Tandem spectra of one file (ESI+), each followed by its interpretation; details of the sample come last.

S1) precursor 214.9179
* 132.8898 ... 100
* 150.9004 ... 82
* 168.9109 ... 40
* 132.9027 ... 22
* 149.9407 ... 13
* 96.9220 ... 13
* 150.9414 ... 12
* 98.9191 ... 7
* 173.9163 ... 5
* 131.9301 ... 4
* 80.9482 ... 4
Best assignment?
Likely inorganic or metal-containing ion. Confidence 0.80. tR 37 s.

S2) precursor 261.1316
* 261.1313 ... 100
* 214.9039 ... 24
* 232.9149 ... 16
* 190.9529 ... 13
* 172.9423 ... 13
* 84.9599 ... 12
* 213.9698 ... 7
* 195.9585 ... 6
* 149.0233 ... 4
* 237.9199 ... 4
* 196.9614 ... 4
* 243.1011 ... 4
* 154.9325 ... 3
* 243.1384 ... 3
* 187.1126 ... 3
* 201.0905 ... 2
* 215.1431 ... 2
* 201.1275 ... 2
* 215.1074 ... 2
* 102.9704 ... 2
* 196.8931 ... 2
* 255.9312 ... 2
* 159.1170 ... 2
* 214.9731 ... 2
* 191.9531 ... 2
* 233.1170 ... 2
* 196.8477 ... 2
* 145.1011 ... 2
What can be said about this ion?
Likely inorganic or metal-containing ion. This scan alone may not settle the call. Confidence 0.78. tR 45 s.

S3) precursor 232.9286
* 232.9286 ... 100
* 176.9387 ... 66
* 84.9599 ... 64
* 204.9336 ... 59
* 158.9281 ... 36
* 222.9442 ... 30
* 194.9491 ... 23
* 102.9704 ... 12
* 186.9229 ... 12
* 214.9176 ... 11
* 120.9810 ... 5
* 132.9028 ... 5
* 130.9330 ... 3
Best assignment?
Likely inorganic or metal-containing ion. Confidence 0.80. tR 35 s.

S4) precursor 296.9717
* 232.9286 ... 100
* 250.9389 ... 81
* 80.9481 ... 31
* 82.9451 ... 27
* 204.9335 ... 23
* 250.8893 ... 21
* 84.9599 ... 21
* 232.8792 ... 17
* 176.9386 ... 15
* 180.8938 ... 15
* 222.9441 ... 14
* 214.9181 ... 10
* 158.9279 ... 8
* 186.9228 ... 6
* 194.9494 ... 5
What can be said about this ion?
Likely inorganic or metal-containing ion. Confidence 0.80. tR 37 s.

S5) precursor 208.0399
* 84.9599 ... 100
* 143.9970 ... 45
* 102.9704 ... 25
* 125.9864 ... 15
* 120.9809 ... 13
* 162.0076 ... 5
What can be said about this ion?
Reads as calcium adduct ion (CaC7H10N3O2+). Confidence 0.80. tR 44 s.

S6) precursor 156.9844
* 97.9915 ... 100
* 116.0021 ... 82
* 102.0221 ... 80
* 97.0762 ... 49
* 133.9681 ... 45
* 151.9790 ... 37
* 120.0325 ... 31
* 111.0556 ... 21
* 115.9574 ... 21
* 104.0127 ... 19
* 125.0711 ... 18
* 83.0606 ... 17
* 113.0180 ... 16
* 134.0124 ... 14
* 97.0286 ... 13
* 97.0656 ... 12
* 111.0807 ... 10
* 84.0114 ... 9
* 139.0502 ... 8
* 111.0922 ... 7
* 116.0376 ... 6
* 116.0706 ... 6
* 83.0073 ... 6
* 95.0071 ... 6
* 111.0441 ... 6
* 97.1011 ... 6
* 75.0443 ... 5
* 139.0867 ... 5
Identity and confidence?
No formula scored well. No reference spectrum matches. tR 45 s.

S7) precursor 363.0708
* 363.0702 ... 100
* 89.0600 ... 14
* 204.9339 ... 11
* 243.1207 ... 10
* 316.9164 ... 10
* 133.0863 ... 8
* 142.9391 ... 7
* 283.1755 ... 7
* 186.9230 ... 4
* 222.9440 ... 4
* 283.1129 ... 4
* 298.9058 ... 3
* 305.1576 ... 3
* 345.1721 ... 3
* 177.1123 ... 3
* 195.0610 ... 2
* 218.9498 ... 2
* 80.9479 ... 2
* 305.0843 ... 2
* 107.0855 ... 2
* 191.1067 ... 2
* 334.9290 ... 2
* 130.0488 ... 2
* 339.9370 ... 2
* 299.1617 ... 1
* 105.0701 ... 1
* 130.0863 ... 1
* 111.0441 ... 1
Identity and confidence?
Precursor loses SO3 to 283.1129. Fragments with one fitting formula: 133.0863 C6H13O3+, 130.0863 C6H12NO2+, 111.0441 C6H7O2+, 107.0855 C8H11+, 105.0701 C8H9+, 89.0600 C4H9O2+. Possible markers: 133.0863 (polyethylene glycol unit), 89.0600 (polyethylene glycol unit). No formula scored well. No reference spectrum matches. tR 43 s.

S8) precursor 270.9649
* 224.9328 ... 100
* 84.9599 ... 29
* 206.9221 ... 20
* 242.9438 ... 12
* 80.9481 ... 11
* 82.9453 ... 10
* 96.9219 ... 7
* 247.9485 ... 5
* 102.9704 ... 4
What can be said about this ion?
Likely inorganic or metal-containing ion. Confidence 0.80. tR 39 s.

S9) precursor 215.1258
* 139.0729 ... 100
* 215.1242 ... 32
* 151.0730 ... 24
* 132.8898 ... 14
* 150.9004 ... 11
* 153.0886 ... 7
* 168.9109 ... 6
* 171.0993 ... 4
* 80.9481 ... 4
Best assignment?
Tentatively 2-N,4-N-bis(methoxymethyl)-1,3,5-triazine-2,4,6-triamine, COCNc1nc(N)nc(NCOC)n1 or a related isomer (C7H14N6O2, [M+H]+). Confidence 0.50. tR 41 s.
Ranked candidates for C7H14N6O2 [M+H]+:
2-N,2-N-bis(methoxymethyl)-1,3,5-triazine-2,4,6-triamine, COCN(COC)c1nc(N)nc(N)n1 (30%)
2-N,4-N-bis(methoxymethyl)-1,3,5-triazine-2,4,6-triamine, COCNc1nc(N)nc(NCOC)n1 (30%)
none of these (40%)

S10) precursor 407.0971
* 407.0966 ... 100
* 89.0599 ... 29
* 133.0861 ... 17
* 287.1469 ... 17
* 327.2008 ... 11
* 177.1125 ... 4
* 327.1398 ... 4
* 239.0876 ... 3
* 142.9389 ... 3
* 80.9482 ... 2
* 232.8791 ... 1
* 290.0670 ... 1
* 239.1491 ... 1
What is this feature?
Precursor loses SO3 to 327.1398. Fragments with one fitting formula: 133.0861 C6H13O3+, 89.0599 C4H9O2+. Possible markers: 133.0861 (polyethylene glycol unit), 89.0599 (polyethylene glycol unit). No formula scored well. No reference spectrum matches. tR 43 s.

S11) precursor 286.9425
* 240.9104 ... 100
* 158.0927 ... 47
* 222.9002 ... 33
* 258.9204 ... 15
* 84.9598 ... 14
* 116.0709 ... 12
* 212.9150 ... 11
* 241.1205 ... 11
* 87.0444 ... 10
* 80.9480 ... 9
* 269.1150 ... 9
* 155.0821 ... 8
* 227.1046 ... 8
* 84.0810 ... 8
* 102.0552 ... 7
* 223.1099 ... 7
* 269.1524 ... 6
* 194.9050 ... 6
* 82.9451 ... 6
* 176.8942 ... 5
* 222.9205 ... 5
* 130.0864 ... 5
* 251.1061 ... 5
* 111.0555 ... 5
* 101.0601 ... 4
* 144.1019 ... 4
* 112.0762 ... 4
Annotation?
Likely inorganic or metal-containing ion. This scan alone may not settle the call. Confidence 0.78. tR 39 s.

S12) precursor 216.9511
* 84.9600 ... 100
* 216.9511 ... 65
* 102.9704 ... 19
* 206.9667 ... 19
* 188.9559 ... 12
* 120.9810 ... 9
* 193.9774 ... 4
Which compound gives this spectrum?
Likely inorganic or metal-containing ion. Confidence 0.80. tR 36 s.

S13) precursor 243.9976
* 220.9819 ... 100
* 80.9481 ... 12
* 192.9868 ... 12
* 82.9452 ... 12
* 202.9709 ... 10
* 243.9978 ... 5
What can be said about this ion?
Likely inorganic or metal-containing ion. Confidence 0.80. tR 37 s.

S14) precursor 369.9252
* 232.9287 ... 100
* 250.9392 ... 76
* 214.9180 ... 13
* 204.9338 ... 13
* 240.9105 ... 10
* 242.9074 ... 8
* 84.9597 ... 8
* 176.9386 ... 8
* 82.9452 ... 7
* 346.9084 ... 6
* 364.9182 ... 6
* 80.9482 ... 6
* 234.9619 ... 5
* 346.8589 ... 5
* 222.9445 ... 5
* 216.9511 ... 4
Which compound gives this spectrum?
Likely inorganic or metal-containing ion. Confidence 0.80. tR 37 s.

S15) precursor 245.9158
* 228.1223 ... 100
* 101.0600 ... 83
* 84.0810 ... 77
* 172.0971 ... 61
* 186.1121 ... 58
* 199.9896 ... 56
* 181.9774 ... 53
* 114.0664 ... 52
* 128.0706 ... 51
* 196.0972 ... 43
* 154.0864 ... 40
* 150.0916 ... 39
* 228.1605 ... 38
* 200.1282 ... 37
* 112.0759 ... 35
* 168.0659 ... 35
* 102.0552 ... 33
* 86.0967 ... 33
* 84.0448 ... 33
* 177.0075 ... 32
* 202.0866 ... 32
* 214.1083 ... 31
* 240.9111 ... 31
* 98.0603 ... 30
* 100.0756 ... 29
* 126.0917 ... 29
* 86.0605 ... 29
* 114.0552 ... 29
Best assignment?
No formula scored well. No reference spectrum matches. tR 39 s.

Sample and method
Source given for the study: environmental samples
Instrument: Q Exactive
Sample: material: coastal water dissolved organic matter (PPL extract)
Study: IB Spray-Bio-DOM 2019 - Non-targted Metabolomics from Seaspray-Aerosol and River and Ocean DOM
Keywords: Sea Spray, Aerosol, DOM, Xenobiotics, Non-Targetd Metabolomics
